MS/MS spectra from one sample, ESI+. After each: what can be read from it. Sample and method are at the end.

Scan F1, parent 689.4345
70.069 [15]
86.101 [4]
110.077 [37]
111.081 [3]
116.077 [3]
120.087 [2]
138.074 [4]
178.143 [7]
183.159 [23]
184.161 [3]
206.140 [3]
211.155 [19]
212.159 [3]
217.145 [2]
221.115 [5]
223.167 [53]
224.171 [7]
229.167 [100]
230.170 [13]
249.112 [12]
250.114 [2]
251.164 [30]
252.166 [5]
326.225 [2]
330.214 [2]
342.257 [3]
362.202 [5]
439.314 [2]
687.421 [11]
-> C34H57N8O7+; most likely C34H56N8O7 as [M+H]+. No structure assigned. This scan alone may not settle the call. Retention time: 4.6 min.
Peaks:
178.143 C8H20NO3+
211.155 C10H19N4O+
221.115 C9H13N6O+
223.167 C10H19N6+
229.167 C10H21N4O2+
249.112 C14H17O4+
251.164 C15H23O3+
Structure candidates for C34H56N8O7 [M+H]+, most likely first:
CC(C)CC(NC(=O)C1CCCN1C(=O)C(CC(C)C)NC(=O)C1CCCN1C(=O)C(CC(C)C)NC(=O)C(N)Cc1cnc[nH]1)C(=O)O 0.25
CC(C)CC(N)C(=O)NC(Cc1cnc[nH]1)C(=O)NC(CC(C)C)C(=O)N1CCCC1C(=O)NC(CC(C)C)C(=O)N1CCCC1C(=O)O 0.03
something else 0.72

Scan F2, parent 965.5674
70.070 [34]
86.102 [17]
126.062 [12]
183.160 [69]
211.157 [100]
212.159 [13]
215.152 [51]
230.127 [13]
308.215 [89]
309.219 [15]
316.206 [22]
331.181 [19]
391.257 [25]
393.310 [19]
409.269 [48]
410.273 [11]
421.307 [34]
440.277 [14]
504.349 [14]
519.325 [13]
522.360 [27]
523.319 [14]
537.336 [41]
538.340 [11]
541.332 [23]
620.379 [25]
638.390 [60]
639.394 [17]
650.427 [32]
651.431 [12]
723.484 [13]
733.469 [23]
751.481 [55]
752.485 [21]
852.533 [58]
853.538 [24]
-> C45H77N10O13+; most likely C45H76N10O13 as [M+H]+. No structure assigned. This scan alone may not settle the call. Retention time: 4.5 min.
Peaks:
183.160 C9H19N4+
308.215 C9H26N9O3+
391.257 C18H31N8O2+
409.269 C22H37N2O5+
Structure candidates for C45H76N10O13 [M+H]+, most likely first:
CCC(C)C(N)C(=O)N1CCCC1C(=O)N1CCCC1C(=O)NC(CC(C)C)C(=O)NC(C(=O)NC(CCC(N)=O)C(=O)NC(C(=O)N1CCCC1C(=O)NC(C(=O)O)C(C)C)C(C)O)C(C)O 0.42
something else 0.58

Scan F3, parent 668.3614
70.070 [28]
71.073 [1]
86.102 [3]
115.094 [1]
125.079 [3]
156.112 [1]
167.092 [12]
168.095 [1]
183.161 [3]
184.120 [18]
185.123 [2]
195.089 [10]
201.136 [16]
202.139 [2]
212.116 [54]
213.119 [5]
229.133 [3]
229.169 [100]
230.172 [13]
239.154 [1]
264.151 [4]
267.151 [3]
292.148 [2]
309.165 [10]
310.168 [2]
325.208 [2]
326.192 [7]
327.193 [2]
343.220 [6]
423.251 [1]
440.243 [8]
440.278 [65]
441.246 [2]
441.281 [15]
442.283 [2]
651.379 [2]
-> C30H50N7O10+; most likely C30H49N7O10 as [M+H]+. No structure assigned. This scan alone may not settle the call. Retention time: 4.4 min.
Peaks:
184.120 C7H14N5O+
212.116 C10H16N2O3+•
229.169 C15H21N2+
326.192 C12H28N3O7+
343.220 C12H31N4O7+
440.243 C26H34NO5+
440.278 C23H34N7O2+

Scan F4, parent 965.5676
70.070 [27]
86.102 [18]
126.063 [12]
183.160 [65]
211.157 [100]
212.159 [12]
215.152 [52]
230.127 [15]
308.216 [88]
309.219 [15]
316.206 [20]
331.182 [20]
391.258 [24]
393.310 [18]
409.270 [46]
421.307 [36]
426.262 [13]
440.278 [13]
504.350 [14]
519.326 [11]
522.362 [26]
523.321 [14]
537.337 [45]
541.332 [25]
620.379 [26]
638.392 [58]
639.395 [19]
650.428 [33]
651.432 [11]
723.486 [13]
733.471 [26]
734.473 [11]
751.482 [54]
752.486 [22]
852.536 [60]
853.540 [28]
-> C45H77N10O13+; most likely C45H76N10O13 as [M+H]+. No structure assigned. This scan alone may not settle the call. Retention time: 4.4 min.
Peaks:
183.160 C9H19N4+
230.127 C11H14N6+•
308.216 C9H26N9O3+
391.258 C22H35N2O4+
504.350 C22H46N7O6+
Structure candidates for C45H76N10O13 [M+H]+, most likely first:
CCC(C)C(N)C(=O)N1CCCC1C(=O)N1CCCC1C(=O)NC(CC(C)C)C(=O)NC(C(=O)NC(CCC(N)=O)C(=O)NC(C(=O)N1CCCC1C(=O)NC(C(=O)O)C(C)C)C(C)O)C(C)O 0.37
something else 0.63

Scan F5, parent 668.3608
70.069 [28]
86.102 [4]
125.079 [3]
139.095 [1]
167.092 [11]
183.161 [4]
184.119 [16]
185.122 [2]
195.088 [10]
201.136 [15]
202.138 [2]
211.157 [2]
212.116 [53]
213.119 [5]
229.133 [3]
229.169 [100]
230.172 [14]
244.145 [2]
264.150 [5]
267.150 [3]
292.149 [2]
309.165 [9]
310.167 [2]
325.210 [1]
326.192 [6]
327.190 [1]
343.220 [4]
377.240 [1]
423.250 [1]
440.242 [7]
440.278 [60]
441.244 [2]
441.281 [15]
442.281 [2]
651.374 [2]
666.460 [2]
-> Composition C30H50N7O10+; not identified further. This scan alone may not settle the call. Retention time: 4.4 min.

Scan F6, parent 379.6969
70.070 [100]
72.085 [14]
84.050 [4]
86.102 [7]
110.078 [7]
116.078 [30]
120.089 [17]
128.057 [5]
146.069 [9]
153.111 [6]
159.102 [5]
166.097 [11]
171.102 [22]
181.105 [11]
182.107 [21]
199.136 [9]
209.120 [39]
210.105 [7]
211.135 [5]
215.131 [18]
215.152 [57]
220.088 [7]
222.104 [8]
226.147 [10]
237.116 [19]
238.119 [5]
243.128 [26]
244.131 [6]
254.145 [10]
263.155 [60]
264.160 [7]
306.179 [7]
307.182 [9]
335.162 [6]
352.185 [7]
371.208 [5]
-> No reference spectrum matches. No formula scored well. By mass alone: 171.102 C9H15O3+, 166.097 C8H12N3O+, 159.102 C8H15O3+. Retention time: 4.4 min.

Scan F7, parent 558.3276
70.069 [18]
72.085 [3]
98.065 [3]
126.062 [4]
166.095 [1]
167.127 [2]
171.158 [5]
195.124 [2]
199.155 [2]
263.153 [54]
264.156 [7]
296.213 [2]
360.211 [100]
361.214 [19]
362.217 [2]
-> Composition C29H44N5O6+; not identified further. This scan alone may not settle the call. Retention time: 4.6 min.

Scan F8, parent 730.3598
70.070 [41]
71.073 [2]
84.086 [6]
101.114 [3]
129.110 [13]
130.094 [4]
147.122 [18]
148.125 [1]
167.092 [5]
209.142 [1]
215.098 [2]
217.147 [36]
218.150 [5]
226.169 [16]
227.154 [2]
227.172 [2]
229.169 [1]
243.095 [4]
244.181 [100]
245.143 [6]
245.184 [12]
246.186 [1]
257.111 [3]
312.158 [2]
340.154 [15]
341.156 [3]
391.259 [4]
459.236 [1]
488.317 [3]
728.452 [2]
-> C35H52N7O8S+; most likely C35H51N7O8S as [M+H]+. No structure assigned. Likely class: Carboxylic acids and derivatives. This scan alone may not settle the call. Retention time: 4.4 min.
Peaks:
167.092 C6H15O5+
217.147 C14H19NO+•
244.181 C15H22N3+
245.143 C10H21N4OS+

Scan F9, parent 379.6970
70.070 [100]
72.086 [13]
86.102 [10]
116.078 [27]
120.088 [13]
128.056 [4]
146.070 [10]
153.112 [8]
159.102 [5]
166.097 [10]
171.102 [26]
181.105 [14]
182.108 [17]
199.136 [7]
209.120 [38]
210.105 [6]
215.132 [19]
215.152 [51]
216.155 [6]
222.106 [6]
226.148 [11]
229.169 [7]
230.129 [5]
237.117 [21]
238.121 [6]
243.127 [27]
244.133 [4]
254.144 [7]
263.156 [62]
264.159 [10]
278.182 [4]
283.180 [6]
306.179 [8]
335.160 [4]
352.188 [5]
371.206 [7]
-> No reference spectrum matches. No formula scored well. By mass alone: 171.102 C9H15O3+, 166.097 C8H12N3O+. Retention time: 4.4 min.

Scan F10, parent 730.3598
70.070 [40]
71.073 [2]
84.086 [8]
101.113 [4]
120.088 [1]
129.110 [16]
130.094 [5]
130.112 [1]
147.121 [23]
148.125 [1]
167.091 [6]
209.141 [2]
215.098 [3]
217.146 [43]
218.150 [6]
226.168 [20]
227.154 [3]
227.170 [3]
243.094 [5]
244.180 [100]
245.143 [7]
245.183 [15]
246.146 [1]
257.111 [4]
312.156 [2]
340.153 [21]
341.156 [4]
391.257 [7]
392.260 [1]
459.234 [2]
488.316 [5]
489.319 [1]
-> C35H52N7O8S+; most likely C35H51N7O8S as [M+H]+. No structure assigned. This scan alone may not settle the call. Retention time: 4.5 min.
Peaks:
167.091 C6H15O5+
217.146 C14H19NO+•
244.180 C15H22N3+
245.143 C10H21N4OS+
Structure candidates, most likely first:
CSCCC(NC(=O)C1CCC(=O)N1)C(=O)N1CCCC1C(=O)NC(Cc1ccccc1)C(=O)N1CCCC1C(=O)NC(CCCCN)C(=O)O as [M+H]+ (in silico) 0.09
CSCCC(NC(=O)C(N)CCC(=O)O)C(=O)N1CCCC1C(=O)NC(Cc1ccccc1)C(=O)N1CCCC1C(=O)NC(CCCCN)C(=O)O as [M+H-H2O]+ 0.07
something else 0.84

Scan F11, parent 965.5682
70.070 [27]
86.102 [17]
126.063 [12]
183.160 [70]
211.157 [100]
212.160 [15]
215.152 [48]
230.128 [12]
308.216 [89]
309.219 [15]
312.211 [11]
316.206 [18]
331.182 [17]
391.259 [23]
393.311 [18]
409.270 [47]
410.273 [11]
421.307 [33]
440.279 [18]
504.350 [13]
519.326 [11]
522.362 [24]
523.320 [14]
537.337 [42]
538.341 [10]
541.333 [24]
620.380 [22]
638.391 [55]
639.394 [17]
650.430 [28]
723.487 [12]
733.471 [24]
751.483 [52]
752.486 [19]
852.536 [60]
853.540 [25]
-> C45H77N10O13+; most likely C45H76N10O13 as [M+H]+. No structure assigned. This scan alone may not settle the call. Retention time: 4.4 min.
Peaks:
183.160 C9H19N4+
308.216 C9H26N9O3+
391.259 C22H35N2O4+
393.311 C23H41N2O3+
Structure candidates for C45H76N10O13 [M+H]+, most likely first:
CCC(C)C(N)C(=O)N1CCCC1C(=O)N1CCCC1C(=O)NC(CC(C)C)C(=O)NC(C(=O)NC(CCC(N)=O)C(=O)NC(C(=O)N1CCCC1C(=O)NC(C(=O)O)C(C)C)C(C)O)C(C)O 0.37
something else 0.63

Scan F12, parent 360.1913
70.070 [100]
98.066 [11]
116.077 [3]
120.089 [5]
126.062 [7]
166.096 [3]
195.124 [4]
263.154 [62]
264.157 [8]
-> Composition C19H26N3O4+; not identified further. This scan alone may not settle the call. Retention time: 4.5 min.

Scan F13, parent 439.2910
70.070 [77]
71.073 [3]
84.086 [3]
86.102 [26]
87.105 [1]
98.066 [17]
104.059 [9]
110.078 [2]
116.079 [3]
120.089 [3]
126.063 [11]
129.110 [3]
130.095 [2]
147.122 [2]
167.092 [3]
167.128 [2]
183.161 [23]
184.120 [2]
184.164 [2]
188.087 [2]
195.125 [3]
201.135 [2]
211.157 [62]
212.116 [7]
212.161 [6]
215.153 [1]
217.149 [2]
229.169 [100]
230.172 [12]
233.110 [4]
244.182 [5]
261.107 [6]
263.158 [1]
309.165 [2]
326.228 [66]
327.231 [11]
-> Composition C22H39N4O5+; not identified further. This scan alone may not settle the call. Retention time: 4.4 min.

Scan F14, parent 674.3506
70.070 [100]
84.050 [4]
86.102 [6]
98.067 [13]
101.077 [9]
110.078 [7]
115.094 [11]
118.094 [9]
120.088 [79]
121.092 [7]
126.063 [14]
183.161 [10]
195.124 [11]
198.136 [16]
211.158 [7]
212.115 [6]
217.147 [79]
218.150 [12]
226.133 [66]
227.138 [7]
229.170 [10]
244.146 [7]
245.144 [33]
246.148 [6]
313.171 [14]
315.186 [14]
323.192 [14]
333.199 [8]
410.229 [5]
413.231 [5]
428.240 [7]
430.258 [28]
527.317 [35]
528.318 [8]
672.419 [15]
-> Composition C32H48N7O9+; not identified further. This scan alone may not settle the call. Retention time: 4.4 min.

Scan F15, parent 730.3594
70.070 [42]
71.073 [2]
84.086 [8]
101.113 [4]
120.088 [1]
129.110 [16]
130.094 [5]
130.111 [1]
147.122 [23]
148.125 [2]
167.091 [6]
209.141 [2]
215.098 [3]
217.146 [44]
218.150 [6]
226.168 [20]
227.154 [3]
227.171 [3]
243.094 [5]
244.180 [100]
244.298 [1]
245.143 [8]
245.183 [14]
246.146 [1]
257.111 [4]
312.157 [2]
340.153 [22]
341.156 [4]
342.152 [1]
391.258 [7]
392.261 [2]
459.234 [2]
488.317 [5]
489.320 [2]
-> C35H52N7O8S+; most likely C35H51N7O8S as [M+H]+. No structure assigned. This scan alone may not settle the call. Retention time: 4.5 min.
Peaks:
167.091 C6H15O5+
217.146 C14H19NO+•
244.180 C15H22N3+
245.143 C10H21N4OS+
Structure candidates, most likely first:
CSCCC(NC(=O)C1CCC(=O)N1)C(=O)N1CCCC1C(=O)NC(Cc1ccccc1)C(=O)N1CCCC1C(=O)NC(CCCCN)C(=O)O as [M+H]+ (in silico) 0.09
CSCCC(NC(=O)C(N)CCC(=O)O)C(=O)N1CCCC1C(=O)NC(Cc1ccccc1)C(=O)N1CCCC1C(=O)NC(CCCCN)C(=O)O as [M+H-H2O]+ 0.07
something else 0.84

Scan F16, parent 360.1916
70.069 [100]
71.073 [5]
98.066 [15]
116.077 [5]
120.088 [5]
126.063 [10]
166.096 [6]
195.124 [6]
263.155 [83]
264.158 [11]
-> Composition C19H26N3O4+; not identified further. This scan alone may not settle the call. Retention time: 4.5 min.

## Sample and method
Sample origin: Burkholderia
Instrument: impact
Extract: solid-phase extraction
Medium: LB
Time: 48 h
Title: Burkholderia trimethoprim LB
Accession: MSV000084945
